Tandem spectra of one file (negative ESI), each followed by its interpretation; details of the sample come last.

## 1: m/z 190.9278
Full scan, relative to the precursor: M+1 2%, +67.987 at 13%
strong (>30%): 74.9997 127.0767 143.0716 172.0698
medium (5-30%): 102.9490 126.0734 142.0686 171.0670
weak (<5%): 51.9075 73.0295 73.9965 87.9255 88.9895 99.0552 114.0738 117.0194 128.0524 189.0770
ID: Reads as inorganic or metal-containing ion. This scan alone may not settle the call. tR 4.7 min. Collision energy 40.

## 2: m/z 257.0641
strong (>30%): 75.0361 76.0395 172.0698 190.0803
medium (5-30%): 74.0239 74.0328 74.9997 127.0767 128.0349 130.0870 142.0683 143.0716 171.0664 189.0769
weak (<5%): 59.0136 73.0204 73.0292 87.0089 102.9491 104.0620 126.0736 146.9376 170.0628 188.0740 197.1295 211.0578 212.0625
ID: Formula: undetermined. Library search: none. The spectrum may be mixed. tR 4.7 min. Collision energy 40.

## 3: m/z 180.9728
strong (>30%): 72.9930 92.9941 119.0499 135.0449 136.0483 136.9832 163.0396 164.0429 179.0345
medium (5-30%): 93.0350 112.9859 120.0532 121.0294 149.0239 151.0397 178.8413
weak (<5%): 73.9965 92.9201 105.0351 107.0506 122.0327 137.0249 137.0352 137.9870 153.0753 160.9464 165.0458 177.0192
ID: Neutral losses: CO2 to 136.9832. Formula: undetermined. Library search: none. The spectrum may be mixed. tR 4.7 min. Collision energy 40.

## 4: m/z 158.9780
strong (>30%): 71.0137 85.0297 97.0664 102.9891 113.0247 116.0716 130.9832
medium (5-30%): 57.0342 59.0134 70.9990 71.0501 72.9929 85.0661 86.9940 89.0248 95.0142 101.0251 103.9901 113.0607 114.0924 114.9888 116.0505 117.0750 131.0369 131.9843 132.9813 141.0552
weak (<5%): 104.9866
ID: Neutral losses: CO to 130.9832. Formula: undetermined. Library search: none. The spectrum may be mixed. tR 4.8 min. Collision energy 40.

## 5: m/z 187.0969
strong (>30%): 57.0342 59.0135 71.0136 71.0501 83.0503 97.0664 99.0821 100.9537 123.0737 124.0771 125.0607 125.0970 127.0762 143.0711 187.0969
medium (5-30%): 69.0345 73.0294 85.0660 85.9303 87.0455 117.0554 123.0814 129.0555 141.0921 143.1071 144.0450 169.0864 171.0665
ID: The ion is C9H15O4-. The spectrum may be mixed. tR 4.8 min. Collision energy 40.
Fragment ions: m/z 57.0342 C3H5O-; m/z 59.0135 C2H3O2-; m/z 69.0345 C4H5O-; m/z 71.0136 C3H3O2-; m/z 71.0501 C4H7O-; m/z 73.0294 C3H5O2-; m/z 83.0503 C5H7O-; m/z 85.0660 C5H9O-; m/z 87.0455 C4H7O2-; m/z 97.0664 C6H9O-; m/z 99.0821 C6H11O-; m/z 117.0554 C5H9O3-; m/z 123.0814 C8H11O-; m/z 125.0607 C7H9O2-; m/z 125.0970 C8H13O-; m/z 127.0762 C7H11O2-; m/z 129.0555 C6H9O3-; m/z 141.0921 C8H13O2-; m/z 143.0711 C7H11O3-; m/z 143.1071 C8H15O2-; m/z 169.0864 C9H13O3-; m/z 171.0665 C8H11O4-; m/z 187.0969 precursor

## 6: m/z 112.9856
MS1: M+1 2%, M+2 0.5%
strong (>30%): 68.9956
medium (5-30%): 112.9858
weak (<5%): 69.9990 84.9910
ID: [M-H]- of C2HF3O2, probably Trifluoroacetic acid, O=C(O)C(F)(F)F. This scan alone may not settle the call. tR 4.9 min. Collision energy 40.
Ranked candidates for C2HF3O2 [M-H]-: Trifluoroacetic acid, O=C(O)C(F)(F)F (77%); something else (23%)
Fragment ions: m/z 68.9956 CF3-; m/z 112.9858 precursor

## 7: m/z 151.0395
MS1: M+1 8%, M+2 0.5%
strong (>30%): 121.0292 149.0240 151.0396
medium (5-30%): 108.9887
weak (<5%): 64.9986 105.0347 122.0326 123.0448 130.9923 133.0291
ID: The ion is C8H7O3-. tR 4.9 min. Collision energy 40.

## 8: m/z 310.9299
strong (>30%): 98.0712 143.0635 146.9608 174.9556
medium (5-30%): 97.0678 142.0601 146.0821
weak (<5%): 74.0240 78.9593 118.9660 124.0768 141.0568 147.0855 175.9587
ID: Reads as inorganic or metal-containing ion. This scan alone may not settle the call. The spectrum may be mixed. tR 4.9 min. Collision energy 40.

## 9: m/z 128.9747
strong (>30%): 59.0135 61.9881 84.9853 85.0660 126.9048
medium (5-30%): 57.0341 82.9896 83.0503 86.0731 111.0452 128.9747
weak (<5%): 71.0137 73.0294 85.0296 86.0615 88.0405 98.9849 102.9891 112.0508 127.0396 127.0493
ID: Neutral losses: CO2 to 84.9853. Formula: undetermined. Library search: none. The spectrum may be mixed. tR 4.9 min. Collision energy 40.

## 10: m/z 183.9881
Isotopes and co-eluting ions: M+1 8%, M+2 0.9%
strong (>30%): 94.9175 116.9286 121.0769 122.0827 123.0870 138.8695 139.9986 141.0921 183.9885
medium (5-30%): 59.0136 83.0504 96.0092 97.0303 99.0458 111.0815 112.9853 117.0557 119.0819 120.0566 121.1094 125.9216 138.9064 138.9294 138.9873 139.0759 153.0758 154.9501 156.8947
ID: Neutral losses: CO2 to 139.9986. Formula: undetermined. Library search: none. tR 4.9 min. Collision energy 40.

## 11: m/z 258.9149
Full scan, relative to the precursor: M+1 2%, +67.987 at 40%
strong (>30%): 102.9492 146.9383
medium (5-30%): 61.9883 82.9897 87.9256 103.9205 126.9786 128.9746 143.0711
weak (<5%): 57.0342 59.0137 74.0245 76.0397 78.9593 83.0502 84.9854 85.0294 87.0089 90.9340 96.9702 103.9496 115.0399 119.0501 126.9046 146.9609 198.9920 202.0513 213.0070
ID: Reads as inorganic or metal-containing ion. tR 4.9 min. Collision energy 40.

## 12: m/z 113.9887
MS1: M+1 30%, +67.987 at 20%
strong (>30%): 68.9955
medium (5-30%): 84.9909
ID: [M-H]- of C2HF3O2, probably Trifluoroacetic acid, O=C(O)C(F)(F)F. What was isolated is the M+1 isotope of that ion. tR 5.0 min. Collision energy 40.

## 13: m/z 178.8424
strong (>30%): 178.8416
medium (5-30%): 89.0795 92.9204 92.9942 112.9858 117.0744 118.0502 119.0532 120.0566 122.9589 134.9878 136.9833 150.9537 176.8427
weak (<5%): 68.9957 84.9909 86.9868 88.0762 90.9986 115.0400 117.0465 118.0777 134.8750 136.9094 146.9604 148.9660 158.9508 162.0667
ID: Reads as inorganic or metal-containing ion. The spectrum may be mixed. tR 5.0 min. Collision energy 40.

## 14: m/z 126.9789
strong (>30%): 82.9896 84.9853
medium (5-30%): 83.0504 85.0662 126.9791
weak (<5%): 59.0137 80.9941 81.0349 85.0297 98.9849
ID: Neutral losses: CO2 to 82.9896. Formula: undetermined. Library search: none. The spectrum may be mixed. tR 5.0 min. Collision energy 40.

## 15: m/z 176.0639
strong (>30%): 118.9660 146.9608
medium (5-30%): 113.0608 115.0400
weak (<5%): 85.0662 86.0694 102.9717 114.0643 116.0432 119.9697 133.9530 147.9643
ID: The ion is C7H11O5-. What was isolated is the M+1 isotope of that ion. The spectrum may be mixed. tR 5.0 min. Collision energy 40.

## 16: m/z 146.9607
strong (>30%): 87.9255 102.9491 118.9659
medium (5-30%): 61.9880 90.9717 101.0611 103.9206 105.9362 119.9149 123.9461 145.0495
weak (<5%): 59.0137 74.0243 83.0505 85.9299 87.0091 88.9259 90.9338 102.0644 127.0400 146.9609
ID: Reads as inorganic or metal-containing ion. The spectrum may be mixed. tR 5.0 min. Collision energy 40.

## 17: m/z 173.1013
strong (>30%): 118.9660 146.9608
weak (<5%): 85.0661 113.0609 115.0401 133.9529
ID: Reads as inorganic or metal-containing ion. The spectrum may be mixed. tR 5.0 min. Collision energy 40.

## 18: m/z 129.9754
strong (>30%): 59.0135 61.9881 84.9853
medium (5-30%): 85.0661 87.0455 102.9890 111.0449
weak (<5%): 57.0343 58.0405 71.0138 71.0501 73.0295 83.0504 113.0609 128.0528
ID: Formula: undetermined. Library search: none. The spectrum may be mixed. tR 5.0 min. Collision energy 40.

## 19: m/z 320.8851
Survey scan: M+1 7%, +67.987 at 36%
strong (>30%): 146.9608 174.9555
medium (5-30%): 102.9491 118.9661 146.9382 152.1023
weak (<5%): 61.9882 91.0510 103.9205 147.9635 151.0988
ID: Reads as inorganic or metal-containing ion. tR 5.0 min. Collision energy 40.

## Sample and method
Source: Caenorhabditis elegans
Fraction: 4.5-5 min
Method: negative mode
Treatment: heat shock
Sample: fractionation: fraction 4.5-5 min
Dataset: Heatshock response of C. elegans using IROA (II)
